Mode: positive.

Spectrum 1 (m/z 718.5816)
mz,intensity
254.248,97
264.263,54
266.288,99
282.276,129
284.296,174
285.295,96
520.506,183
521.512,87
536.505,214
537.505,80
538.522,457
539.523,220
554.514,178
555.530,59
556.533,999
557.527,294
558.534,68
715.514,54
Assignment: Ion formula C40H80NO9+; adduct and structure open. A better scan would help confirm this. Elutes at 12.0 min.

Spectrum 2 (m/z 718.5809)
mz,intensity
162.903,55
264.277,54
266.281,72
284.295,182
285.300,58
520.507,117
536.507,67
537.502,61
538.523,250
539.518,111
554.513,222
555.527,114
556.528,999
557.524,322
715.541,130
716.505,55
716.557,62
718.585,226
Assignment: Ion formula probably C40H80NO9+. Elutes at 12.1 min.
Peak assignments: 718.585 = C40H80NO9+ (precursor); 556.528 = C34H70NO4+; 554.513 = C34H68NO4+; 539.518 = C38H67O+; 537.502 = C38H65O+; 520.507 = C34H66NO2+; 284.295 = C18H38NO+

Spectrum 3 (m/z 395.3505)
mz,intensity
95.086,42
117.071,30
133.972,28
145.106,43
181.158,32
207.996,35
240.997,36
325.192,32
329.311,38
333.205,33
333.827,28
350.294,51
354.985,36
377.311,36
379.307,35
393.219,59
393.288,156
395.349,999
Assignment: Small ions: 117.071 C9H9+, 95.086 C7H11+. Elutes at 12.1 min.

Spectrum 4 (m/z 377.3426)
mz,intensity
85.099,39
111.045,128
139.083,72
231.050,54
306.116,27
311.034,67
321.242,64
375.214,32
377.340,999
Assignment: Ion formula probably C25H45O2+. A better scan would help confirm this. Elutes at 12.1 min.

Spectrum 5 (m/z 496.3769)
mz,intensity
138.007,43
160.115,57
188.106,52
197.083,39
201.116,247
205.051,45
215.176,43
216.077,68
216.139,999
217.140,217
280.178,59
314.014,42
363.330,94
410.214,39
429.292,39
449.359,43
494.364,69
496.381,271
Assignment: C32H50NO3+; most likely C32H49NO3 as [M+H]+. No structure assigned. A better scan would help confirm this. Elutes at 12.3 min.
Peak assignments: 496.381 = C32H50NO3+ (precursor); 216.139 = C14H18NO+; 188.106 = C12H14NO+

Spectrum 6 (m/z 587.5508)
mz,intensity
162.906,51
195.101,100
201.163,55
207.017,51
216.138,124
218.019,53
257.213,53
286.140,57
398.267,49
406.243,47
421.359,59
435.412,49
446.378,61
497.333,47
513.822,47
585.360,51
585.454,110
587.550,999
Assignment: Ion formula probably C36H72N2NaO2+. This ion alone may not settle the call. Elutes at 12.3 min.

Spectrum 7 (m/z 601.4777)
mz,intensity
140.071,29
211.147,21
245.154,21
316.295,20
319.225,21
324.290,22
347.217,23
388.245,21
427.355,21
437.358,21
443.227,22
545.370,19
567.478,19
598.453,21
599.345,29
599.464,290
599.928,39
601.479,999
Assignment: Ion formula probably C36H66NaO5+. This ion alone may not settle the call. Elutes at 12.4 min.

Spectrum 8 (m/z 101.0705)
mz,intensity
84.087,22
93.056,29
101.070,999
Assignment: Ion formula probably C4H9N2O+. A better scan would help confirm this. Elutes at 12.4 min.

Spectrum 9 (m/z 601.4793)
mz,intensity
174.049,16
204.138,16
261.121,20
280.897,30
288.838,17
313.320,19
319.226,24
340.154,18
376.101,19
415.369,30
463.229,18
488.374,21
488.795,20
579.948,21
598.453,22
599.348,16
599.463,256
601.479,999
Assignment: Ion formula probably C36H66NaO5+. This ion alone may not settle the call. Elutes at 12.4 min.

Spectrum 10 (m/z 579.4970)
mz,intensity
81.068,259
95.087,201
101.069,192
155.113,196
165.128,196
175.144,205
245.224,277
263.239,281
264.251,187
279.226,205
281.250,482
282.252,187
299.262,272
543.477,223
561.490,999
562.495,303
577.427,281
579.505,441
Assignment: Ion formula probably C36H67O5+. Some main peaks are unassigned, so the spectrum may be mixed. Elutes at 12.4 min.

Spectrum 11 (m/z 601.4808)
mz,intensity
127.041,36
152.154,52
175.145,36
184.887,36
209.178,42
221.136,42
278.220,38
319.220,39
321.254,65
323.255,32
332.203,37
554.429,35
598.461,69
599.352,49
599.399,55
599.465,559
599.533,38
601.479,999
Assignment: Ion formula probably C36H66NaO5+. This ion alone may not settle the call. Elutes at 12.4 min.

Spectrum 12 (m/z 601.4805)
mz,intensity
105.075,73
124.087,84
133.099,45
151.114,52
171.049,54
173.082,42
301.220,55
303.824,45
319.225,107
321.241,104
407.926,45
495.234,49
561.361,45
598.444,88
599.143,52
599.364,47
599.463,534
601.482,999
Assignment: Ion formula probably C36H66NaO5+. This ion alone may not settle the call. Elutes at 12.4 min.

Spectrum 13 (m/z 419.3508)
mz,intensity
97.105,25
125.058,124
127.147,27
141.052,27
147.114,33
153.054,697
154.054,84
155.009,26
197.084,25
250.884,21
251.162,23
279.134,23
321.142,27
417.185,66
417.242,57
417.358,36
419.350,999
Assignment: Ion formula probably C27H47O3+. A better scan would help confirm this. Elutes at 12.4 min.
Peak assignments: 419.350 = C27H47O3+ (precursor); 153.054 = C8H9O3+

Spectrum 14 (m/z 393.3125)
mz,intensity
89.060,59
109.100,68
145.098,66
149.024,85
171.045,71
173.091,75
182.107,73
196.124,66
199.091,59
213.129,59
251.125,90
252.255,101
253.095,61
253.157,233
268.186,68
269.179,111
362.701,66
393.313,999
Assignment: Small ions: 173.091 C7H13N2O3+, 109.100 C8H13+, 89.060 C4H9O2+. Often a marker: 89.060 (polyethylene glycol unit); isomers are possible. Elutes at 12.4 min.

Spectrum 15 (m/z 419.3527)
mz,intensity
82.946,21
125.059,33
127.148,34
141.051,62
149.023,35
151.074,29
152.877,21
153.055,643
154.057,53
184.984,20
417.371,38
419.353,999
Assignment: Ion formula probably C27H47O3+. A better scan would help confirm this. Elutes at 12.5 min.
Peak assignments: 419.353 = C27H47O3+ (precursor); 153.055 = C8H9O3+; 151.074 = C9H11O2+; 127.148 = C9H19+; 125.059 = C7H9O2+

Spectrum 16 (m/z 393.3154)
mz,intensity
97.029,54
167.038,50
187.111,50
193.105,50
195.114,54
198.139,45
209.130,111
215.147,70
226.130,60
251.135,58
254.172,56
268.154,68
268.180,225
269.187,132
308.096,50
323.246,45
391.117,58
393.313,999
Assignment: Ion formula probably C28H41O+. A better scan would help confirm this. Elutes at 12.5 min.

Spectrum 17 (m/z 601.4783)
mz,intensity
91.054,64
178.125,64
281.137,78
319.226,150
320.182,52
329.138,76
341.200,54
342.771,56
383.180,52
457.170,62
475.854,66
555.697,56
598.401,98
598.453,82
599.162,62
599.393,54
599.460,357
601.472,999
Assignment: Small ions: 91.054 C7H7+. Often a marker: 91.054 (benzyl or tropylium); isomers are possible. Elutes at 12.5 min.

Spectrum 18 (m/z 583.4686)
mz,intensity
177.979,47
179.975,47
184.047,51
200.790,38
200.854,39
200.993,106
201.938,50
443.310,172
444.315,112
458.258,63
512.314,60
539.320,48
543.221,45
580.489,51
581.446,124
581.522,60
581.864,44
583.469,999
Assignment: Ion formula probably C36H64NaO4+. This ion alone may not settle the call. Elutes at 12.5 min.

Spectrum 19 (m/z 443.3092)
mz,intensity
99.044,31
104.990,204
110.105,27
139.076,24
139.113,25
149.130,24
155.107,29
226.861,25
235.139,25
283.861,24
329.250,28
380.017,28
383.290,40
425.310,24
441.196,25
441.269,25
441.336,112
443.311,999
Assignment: Small ions: 155.107 C9H15O2+, 99.044 C5H7O2+. Elutes at 12.5 min.

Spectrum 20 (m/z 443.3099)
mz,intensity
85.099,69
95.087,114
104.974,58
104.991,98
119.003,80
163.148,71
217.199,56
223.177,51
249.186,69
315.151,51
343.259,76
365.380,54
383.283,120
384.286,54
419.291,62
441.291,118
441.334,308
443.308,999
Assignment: Small ions: 163.148 C12H19+. Elutes at 12.6 min.

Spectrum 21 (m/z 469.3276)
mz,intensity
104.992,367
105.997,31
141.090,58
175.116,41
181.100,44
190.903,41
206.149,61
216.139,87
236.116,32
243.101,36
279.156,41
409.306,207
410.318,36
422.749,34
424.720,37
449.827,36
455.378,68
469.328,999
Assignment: Ranked ion formulas (unconfirmed): C25H45N2O6+ 0.14. Losses from the precursor: C2H4O2 to 409.306. Elutes at 12.6 min.

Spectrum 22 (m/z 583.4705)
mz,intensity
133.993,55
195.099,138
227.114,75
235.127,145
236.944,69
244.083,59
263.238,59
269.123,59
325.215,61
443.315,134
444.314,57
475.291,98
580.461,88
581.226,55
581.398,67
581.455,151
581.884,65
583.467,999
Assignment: Ion formula probably C36H64NaO4+. This ion alone may not settle the call. Elutes at 12.6 min.

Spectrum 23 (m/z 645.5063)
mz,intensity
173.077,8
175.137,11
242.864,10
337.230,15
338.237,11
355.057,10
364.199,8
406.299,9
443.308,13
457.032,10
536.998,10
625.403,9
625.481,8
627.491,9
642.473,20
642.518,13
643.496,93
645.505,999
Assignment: Ion formula probably C40H69O6+. A better scan would help confirm this. Elutes at 12.6 min.

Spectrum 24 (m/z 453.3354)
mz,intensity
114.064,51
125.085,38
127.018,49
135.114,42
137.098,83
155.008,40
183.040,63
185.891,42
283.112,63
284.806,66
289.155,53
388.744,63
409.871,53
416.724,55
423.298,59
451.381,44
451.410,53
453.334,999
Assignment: Ion formula probably C30H45O3+. A better scan would help confirm this. Elutes at 12.6 min.

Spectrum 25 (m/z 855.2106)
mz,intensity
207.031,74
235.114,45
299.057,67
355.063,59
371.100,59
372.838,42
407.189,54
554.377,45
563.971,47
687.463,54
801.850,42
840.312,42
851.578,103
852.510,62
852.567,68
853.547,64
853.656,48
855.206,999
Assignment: Ion formula probably C42H40NaO18+. Elutes at 12.6 min.

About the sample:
Sample origin: Mus musculus
Acquired on: maXis
Extract: ethanol-water (9:1)
Treatment: normal chow diet
Strain: FVB
Method: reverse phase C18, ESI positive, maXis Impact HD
Material: feces
Antibiotics: none
Time: 2-3 months
Dataset: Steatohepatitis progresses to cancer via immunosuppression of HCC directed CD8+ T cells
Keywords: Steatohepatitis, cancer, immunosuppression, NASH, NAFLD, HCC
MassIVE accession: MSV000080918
